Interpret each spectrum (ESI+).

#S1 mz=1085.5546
Dominant [> 33 %]: 145.0490 [C6H9O4+],423.3625 [C30H47O+]
Intermediate [8–33 %]: 127.0383 [C6H7O3+],163.0597 [C6H11O5+],405.3532,424.3651,567.4045,599.3942 [C36H55O7+]
Minor [≤ 8 %]: 85.0294,101.0235,141.0173 [C6H5O4+],146.0520,159.0285,163.1473,177.0396,177.1633,189.1640,191.1804,201.1635 [C15H21+],203.1791,205.1594,207.1750,217.1944 [C16H25+],227.1802,229.1954,243.2101,321.0798 [C12H17O10+],365.3183 [C27H41+],406.3539,425.3694,441.3729 [C30H49O2+],568.4049,581.3817,582.3885,600.4012,743.4344
Result: Likely CC1=C(O)C(=O)CC(OC2CC(C)(C)CC3C4=CCC5C6(C)CCC(OC7OC(C(=O)O)C(O)C(O)C7OC7OC(CO)C(O)C(O)C7OC7OC(CO)C(O)C(O)C7O)C(C)(CO)C6CCC5(C)C4(C)CCC23C)O1 or a close isomer (C54H84O22, [M+H]+). Estimated probability 0.70. Retention time: 359 s.
Candidates for C54H84O22 [M+H]+, with the chance of each: CC1=C(O)C(=O)CC(OC2CC(C)(C)CC3C4=CCC5C6(C)CCC(OC7OC(C(=O)O)C(O)C(O)C7OC7OC(CO)C(O)C(O)C7OC7OC(CO)C(O)C(O)C7O)C(C)(CO)C6CCC5(C)C4(C)CCC23C)O1: 70%; CC1=C(O)C(=O)CC(OC23CCC(C)(C)CC2C2=CCC4C5(C)CCC(OC6OC(C(=O)O)C(O)C(O)C6OC6OC(CO)C(O)C(O)C6OC6OC(CO)C(O)C(O)C6O)C(C)(CO)C5CCC4(C)C2(C)CC3C)O1: 7%; none of these: 23%

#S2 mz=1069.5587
Dominant [> 33 %]: 423.3618 [C30H47O+]
Intermediate [8–33 %]: 127.0385 [C6H7O3+],145.0492 [C6H9O4+],217.1943 [C16H25+],405.3517 [C30H45+],424.3658,567.4024,581.3842,599.3918 [C36H55O7+]
Minor [≤ 8 %]: 129.0532,141.0175 [C6H5O4+],147.0642 [C6H11O4+],149.1327,159.0285 [C6H7O5+],163.0594,177.1648,189.1626 [C14H21+],191.1783,201.1643 [C15H21+],203.1787 [C15H23+],205.1585,205.1959,207.1736,215.1788,219.1736,227.1792,229.1955,365.3204 [C27H41+],406.3553,425.3689,441.3725 [C30H49O2+],549.3891,568.4059,582.3886,600.3958,725.4294
Result: Likely Soyasaponin bg, CC1=C(O)C(=O)CC(OC2CC(C)(C)CC3C4=CCC5C6(C)CCC(OC7OC(C(=O)O)C(O)C(O)C7OC7OC(CO)C(O)C(O)C7OC7OC(C)C(O)C(O)C7O)C(C)(CO)C6CCC5(C)C4(C)CCC23C)O1 or a close isomer (C54H84O21, [M+H]+). Estimated probability 0.72. Retention time: 362 s.
Candidates for C54H84O21 [M+H]+, with the chance of each: Soyasaponin bg, CC1=C(O)C(=O)CC(OC2CC(C)(C)CC3C4=CCC5C6(C)CCC(OC7OC(C(=O)O)C(O)C(O)C7OC7OC(CO)C(O)C(O)C7OC7OC(C)C(O)C(O)C7O)C(C)(CO)C6CCC5(C)C4(C)CCC23C)O1: 72%; none of these: 28%

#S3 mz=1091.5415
Dominant [> 33 %]: 1091.5415 [C54H84NaO21+ precursor]
Intermediate [8–33 %]: 507.1337
Minor [≤ 8 %]: 85.0289 [C4H5O2+],101.0241 [C4H5O3+],127.0388 [C6H7O3+],129.0540 [C6H9O3+],145.0495 [C6H9O4+],147.0639,217.1930,331.0989 [C12H20NaO9+],405.3528,423.3628 [C30H47O+],424.3650,427.1220,445.1342 [C19H25O12+],481.0868,482.2372,482.7372,489.1195 [C18H26NaO14+],491.2476,508.1362,724.8196,790.9330,817.3994,871.9622,963.4738,964.4791,981.4722,982.4739
Result: Likely Soyasaponin bg, CC1=C(O)C(=O)CC(OC2CC(C)(C)CC3C4=CCC5C6(C)CCC(OC7OC(C(=O)O)C(O)C(O)C7OC7OC(CO)C(O)C(O)C7OC7OC(C)C(O)C(O)C7O)C(C)(CO)C6CCC5(C)C4(C)CCC23C)O1 or a close isomer (C54H84O21, [M+Na]+). Estimated probability 0.79. Retention time: 364 s.
Candidates for C54H84O21 [M+Na]+, with the chance of each: Soyasaponin bg, CC1=C(O)C(=O)CC(OC2CC(C)(C)CC3C4=CCC5C6(C)CCC(OC7OC(C(=O)O)C(O)C(O)C7OC7OC(CO)C(O)C(O)C7OC7OC(C)C(O)C(O)C7O)C(C)(CO)C6CCC5(C)C4(C)CCC23C)O1: 79%; none of these: 21%

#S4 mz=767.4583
Dominant [> 33 %]: 141.0174 [C6H5O4+],423.3619 [C30H47O+],424.3649,441.3733 [C30H49O2+],442.3754
Intermediate [8–33 %]: 149.1321 [C11H17+],159.0291 [C6H7O5+],161.1317 [C12H17+],177.1632 [C13H21+],189.1642 [C14H21+],191.1781 [C14H23+],201.1628 [C15H21+],203.1794 [C15H23+],204.1831,207.1743 [C14H23O+],215.1793 [C16H23+],217.1956 [C16H25+],219.1735 [C15H23O+],221.1891 [C15H25O+],233.1919,247.2059 [C17H27O+],405.3503 [C30H45+],599.3929 [C36H55O7+]
Minor [≤ 8 %]: 109.1025,133.0488 [C5H9O4+],135.1161 [C10H15+],163.1485 [C12H19+],175.1471 [C13H19+],177.0393 [C6H9O6+],195.1740 [C13H23O+],205.1587 [C14H21O+],218.1977,229.1950 [C17H25+],313.2527 [C22H33O+],383.3317 [C27H43O+],411.3598 [C29H47O+]
Result: Likely Soyasaponin IV, CC1(C)CC(O)C2(C)CCC3(C)C(=CCC4C5(C)CCC(OC6OC(C(=O)O)C(O)C(O)C6OC6OCC(O)C(O)C6O)C(C)(CO)C5CCC43C)C2C1 or a close isomer (C41H66O13, [M+H]+). Estimated probability 0.85. Retention time: 356 s.
Candidates for C41H66O13 [M+H]+, with the chance of each: Soyasaponin IV, CC1(C)CC(O)C2(C)CCC3(C)C(=CCC4C5(C)CCC(OC6OC(C(=O)O)C(O)C(O)C6OC6OCC(O)C(O)C6O)C(C)(CO)C5CCC43C)C2C1: 31%; CC1(C)CC(O)C2(C)CCC3(C)C(=CCC4C5(C)CCC(OC6OC(C(=O)O)C(O)C(O)C6OC6OC(CO)C(O)C6O)C(C)(CO)C5CCC43C)C2C1: 5%; none of these: 64%

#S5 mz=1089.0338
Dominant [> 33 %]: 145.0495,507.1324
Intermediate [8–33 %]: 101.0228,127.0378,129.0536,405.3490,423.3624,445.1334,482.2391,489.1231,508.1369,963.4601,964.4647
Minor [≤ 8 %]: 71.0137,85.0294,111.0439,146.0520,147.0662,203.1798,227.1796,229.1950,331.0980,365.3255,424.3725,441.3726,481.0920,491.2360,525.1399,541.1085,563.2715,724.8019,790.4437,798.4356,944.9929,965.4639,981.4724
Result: By mass alone: 147.0662 C7H7N4+, 101.0228 C4H5O3+. Retention time: 365 s.

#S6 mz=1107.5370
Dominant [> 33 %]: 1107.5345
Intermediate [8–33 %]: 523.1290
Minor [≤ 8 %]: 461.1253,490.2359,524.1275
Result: Ion formula probably C54H84NaO22+. This scan alone may not settle the call. Retention time: 359 s.

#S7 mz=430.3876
Dominant [> 33 %]: 311.2943 [C20H39O2+]
Intermediate [8–33 %]: 312.2987,430.3884 [C25H52NO4+ precursor]
Minor [≤ 8 %]: 90.9746,158.9619,371.1555
Result: Tentatively bis(2-hydroxyethyl)-methyl-(2-octadecanoyloxyethyl)azanium, CCCCCCCCCCCCCCCCCC(=O)OCC[N+](C)(CCO)CCO or a related isomer (C25H52NO4, [M]+). Estimated probability 0.62. Retention time: 494 s.
Candidates, with the chance of each: bis(2-hydroxyethyl)-methyl-(2-octadecanoyloxyethyl)azanium, CCCCCCCCCCCCCCCCCC(=O)OCC[N+](C)(CCO)CCO as [M]+: 62%; 2-(2-prop-2-enoxyethoxy)ethyl octadecanoate, C=CCOCCOCCOC(=O)CCCCCCCCCCCCCCCCC as [M+NH4]+: 4%; 2-[2-[2-(methylamino)ethoxy]ethoxy]ethyl octadecanoate, CCCCCCCCCCCCCCCCCC(=O)OCCOCCOCCNC as [M+H]+: 3%; none of these: 31%

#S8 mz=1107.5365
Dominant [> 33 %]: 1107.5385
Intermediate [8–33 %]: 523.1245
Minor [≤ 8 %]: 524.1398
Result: Ion formula probably C54H84NaO22+. This scan alone may not settle the call. Retention time: 361 s.

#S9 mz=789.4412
Dominant [> 33 %]: 789.4402 [C41H66NaO13+ precursor]
Intermediate [8–33 %]: 331.0644
Minor [≤ 8 %]: 181.0140,203.1804,313.0536,332.0660,349.0792,481.3654,482.3727,557.2371 [C28H38NaO10+]
Result: Likely Soyasaponin IV, CC1(C)CC(O)C2(C)CCC3(C)C(=CCC4C5(C)CCC(OC6OC(C(=O)O)C(O)C(O)C6OC6OCC(O)C(O)C6O)C(C)(CO)C5CCC43C)C2C1 or a close isomer (C41H66O13, [M+Na]+). Estimated probability 0.79. Retention time: 356 s.
Candidates for C41H66O13 [M+Na]+, with the chance of each: Soyasaponin IV, CC1(C)CC(O)C2(C)CCC3(C)C(=CCC4C5(C)CCC(OC6OC(C(=O)O)C(O)C(O)C6OC6OCC(O)C(O)C6O)C(C)(CO)C5CCC43C)C2C1: 23%; none of these: 77%

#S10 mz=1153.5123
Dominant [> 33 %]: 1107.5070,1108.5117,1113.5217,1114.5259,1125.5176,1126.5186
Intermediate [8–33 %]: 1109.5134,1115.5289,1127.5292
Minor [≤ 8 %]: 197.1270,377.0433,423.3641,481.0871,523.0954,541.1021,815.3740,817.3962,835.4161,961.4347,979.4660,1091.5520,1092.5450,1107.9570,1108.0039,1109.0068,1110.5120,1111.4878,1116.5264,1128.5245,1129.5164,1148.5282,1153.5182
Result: Neutral losses: CO to 1125.5176, CH2O2 to 1107.5070. Retention time: 363 s.

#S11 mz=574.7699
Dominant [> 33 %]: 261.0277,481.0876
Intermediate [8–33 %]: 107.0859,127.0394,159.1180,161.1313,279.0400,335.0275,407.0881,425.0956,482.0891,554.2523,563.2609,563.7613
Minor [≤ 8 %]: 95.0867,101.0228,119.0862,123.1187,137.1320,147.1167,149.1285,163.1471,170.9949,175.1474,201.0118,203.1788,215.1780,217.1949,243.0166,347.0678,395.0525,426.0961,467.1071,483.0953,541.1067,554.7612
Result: By mass alone: 149.1285 C6H17N2O2+, 137.1320 C10H17+, 127.0394 C6H7O3+, 107.0859 C8H11+. Retention time: 365 s.

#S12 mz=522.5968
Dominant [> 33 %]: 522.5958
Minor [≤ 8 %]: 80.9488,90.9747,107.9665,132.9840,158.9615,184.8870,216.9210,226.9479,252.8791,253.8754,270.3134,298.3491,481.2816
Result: Reads as inorganic or metal-containing ion. Estimated probability 0.80. Retention time: 647 s.

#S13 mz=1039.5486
Dominant [> 33 %]: 423.3629 [C30H47O+]
Intermediate [8–33 %]: 127.0385 [C6H7O3+],145.0490 [C6H9O4+],217.1946 [C16H25+],405.3516 [C30H45+],424.3655,567.4061
Minor [≤ 8 %]: 85.0282,129.0540 [C6H9O3+],141.0174 [C6H5O4+],147.0644 [C6H11O4+],159.0285,161.1323,177.1640 [C13H21+],189.1635 [C14H21+],191.1795,201.1641 [C15H21+],203.1790 [C15H23+],205.1583,205.1949,207.1750,215.1804,225.0751,229.1943,257.2269,365.3206 [C27H41+],406.3565,425.3690,441.3726 [C30H49O2+],549.3959,568.4099,581.3853 [C36H53O6+],582.3867,599.3962 [C29H59O12+],600.3961,725.4281
Result: Likely 3-Rha(1-2)Ara(1-2)GluA-22-DDMP Soyasaponenol B (NMR), CC1=C(O)C(=O)CC(OC2CC(C)(C)CC3C4=CCC5C6(C)CCC(OC7OC(C(=O)O)C(O)C(O)C7OC7OCC(O)C(O)C7OC7OC(C)C(O)C(O)C7O)C(C)(CO)C6CCC5(C)C4(C)CCC23C)O1 or a close isomer (C53H82O20, [M+H]+). Estimated probability 0.80. Retention time: 369 s.
Candidates for C53H82O20 [M+H]+, with the chance of each: 3-Rha(1-2)Ara(1-2)GluA-22-DDMP Soyasaponenol B (NMR), CC1=C(O)C(=O)CC(OC2CC(C)(C)CC3C4=CCC5C6(C)CCC(OC7OC(C(=O)O)C(O)C(O)C7OC7OCC(O)C(O)C7OC7OC(C)C(O)C(O)C7O)C(C)(CO)C6CCC5(C)C4(C)CCC23C)O1: 80%; none of these: 20%

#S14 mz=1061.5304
Dominant [> 33 %]: 1061.5305 [C53H82NaO20+ precursor]
Intermediate [8–33 %]: 477.1218
Minor [≤ 8 %]: 85.0291 [C4H5O2+],101.0243,127.0394 [C6H7O3+],129.0539 [C6H9O3+],130.0580,133.1008,145.0484 [C6H9O4+],147.0645,189.1616,227.1803,301.0890 [C11H18NaO8+],302.0999,385.1121,415.1243,423.3604,424.3633,459.1146,478.1259,479.1268,768.4122,768.9099,769.4231 [C36H65O17+],775.9336,842.4581,913.4803,914.9731,933.4553,934.4628
Result: Tentatively 3-Rha(1-2)Ara(1-2)GluA-22-DDMP Soyasaponenol B (NMR), CC1=C(O)C(=O)CC(OC2CC(C)(C)CC3C4=CCC5C6(C)CCC(OC7OC(C(=O)O)C(O)C(O)C7OC7OCC(O)C(O)C7OC7OC(C)C(O)C(O)C7O)C(C)(CO)C6CCC5(C)C4(C)CCC23C)O1 or a related isomer (C53H82O20, [M+Na]+). Estimated probability 0.58. Retention time: 369 s.
Candidates for C53H82O20 [M+Na]+, with the chance of each: 3-Rha(1-2)Ara(1-2)GluA-22-DDMP Soyasaponenol B (NMR), CC1=C(O)C(=O)CC(OC2CC(C)(C)CC3C4=CCC5C6(C)CCC(OC7OC(C(=O)O)C(O)C(O)C7OC7OCC(O)C(O)C7OC7OC(C)C(O)C(O)C7O)C(C)(CO)C6CCC5(C)C4(C)CCC23C)O1: 42%; none of these: 58%

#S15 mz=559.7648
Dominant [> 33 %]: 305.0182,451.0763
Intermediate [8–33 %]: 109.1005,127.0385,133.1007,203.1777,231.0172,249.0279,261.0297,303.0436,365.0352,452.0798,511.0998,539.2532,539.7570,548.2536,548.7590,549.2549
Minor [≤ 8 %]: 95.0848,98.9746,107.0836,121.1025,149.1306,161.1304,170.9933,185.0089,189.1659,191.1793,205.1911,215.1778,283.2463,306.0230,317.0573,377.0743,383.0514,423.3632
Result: Neutral losses: HF to 539.7570. By mass alone: 133.1007 C10H13+, 109.1005 C8H13+, 95.0848 C7H11+. Retention time: 369 s.

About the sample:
Source given for the study: food metagenome
Acquired on: maXis
Preparation in this study: Food powders extracted with ethanol or methanol (10x dilution); C18 reversed-phase UHPLC, Bruker maXis Impact QTOF, positive mode LC-MS/MS.
Extract: methanol
Material: corn-soy-whey blend
Method: C18 RP-UHPLC maXis positive
Dataset: Peanut powders and RUSF
